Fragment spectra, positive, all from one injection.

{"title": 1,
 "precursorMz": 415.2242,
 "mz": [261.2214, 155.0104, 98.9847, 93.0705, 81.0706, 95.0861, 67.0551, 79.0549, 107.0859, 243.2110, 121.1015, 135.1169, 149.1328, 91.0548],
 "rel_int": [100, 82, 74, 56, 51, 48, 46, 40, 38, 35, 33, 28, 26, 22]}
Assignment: Tentative formulas, best first: C21H36O6P+ (score 0.67, explains 91%); C26H32NaO3+ (score 0.10, explains 91%). Top candidate: [M+H]+ of C21H35O6P. If C21H36O6P+: fragment formulas: 261.2214 C18H29O+, 155.0104 C3H8O5P+, 98.9847 H4O4P+, 93.0705 C7H9+. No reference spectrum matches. Collision energy 27.5.

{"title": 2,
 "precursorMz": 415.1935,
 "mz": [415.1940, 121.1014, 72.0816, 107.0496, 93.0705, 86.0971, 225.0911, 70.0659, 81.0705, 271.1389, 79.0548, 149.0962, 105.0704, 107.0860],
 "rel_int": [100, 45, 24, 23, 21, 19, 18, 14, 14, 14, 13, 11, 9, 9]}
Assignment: Small ions: 121.1014 C9H13+, 107.0496 C7H7O+, 93.0705 C7H9+, 86.0971 C5H12N+, 81.0705 C6H9+. Possible markers: 86.0971 (leucine or isoleucine immonium). Formula: undetermined. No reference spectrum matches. Collision energy 27.5.

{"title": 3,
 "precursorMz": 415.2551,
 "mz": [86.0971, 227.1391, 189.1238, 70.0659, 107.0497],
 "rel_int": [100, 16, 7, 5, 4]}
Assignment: Tentative composition C19H35N4O6+. This spectrum alone may not be enough to confirm it. Collision energy 27.5.

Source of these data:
Study organism: Cucurbita moschata
Acquired on: Q Exactive
Title: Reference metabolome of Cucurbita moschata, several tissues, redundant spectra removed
